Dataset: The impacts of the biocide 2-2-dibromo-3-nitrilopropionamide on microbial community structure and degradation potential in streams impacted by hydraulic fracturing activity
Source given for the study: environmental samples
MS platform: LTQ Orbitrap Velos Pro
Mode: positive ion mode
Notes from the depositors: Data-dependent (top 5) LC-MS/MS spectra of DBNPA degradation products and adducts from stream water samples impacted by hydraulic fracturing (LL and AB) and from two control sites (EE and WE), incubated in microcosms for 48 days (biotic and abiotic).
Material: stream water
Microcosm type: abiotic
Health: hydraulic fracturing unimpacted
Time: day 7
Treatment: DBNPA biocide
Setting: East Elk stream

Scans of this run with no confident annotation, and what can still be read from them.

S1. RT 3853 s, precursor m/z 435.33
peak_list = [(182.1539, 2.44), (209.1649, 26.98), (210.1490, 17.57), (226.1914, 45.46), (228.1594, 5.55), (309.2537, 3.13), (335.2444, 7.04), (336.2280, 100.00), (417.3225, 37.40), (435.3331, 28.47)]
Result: Formula: undetermined. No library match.

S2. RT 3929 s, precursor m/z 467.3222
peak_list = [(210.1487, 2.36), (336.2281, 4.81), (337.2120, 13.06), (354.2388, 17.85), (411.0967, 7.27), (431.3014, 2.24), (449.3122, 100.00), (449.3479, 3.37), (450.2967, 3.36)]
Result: Formula: undetermined. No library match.

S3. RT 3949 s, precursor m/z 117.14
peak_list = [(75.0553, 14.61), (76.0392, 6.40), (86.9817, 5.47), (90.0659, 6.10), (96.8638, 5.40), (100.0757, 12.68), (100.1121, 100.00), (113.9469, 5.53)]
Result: Formula: undetermined. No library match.

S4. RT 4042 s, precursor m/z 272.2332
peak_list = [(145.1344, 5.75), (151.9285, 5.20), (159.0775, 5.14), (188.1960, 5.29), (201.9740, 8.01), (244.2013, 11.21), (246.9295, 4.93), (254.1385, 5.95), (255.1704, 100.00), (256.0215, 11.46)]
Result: Formula: undetermined. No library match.

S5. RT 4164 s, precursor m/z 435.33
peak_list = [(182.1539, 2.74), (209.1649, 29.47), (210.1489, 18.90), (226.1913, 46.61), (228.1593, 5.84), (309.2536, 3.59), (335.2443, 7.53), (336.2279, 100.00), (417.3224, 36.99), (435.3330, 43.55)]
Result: Formula: undetermined. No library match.

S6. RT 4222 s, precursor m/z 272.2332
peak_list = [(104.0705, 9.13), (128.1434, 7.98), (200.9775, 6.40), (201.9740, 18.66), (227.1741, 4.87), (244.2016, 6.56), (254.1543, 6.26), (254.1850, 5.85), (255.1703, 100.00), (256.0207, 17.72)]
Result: Formula: undetermined. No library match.

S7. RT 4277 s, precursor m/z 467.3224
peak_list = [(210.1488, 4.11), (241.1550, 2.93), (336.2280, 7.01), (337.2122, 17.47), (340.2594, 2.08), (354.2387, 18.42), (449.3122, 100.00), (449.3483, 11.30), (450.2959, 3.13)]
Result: Formula: undetermined. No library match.

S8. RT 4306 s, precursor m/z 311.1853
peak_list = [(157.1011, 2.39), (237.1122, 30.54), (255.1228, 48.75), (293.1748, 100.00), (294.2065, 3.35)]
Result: Formula: undetermined. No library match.
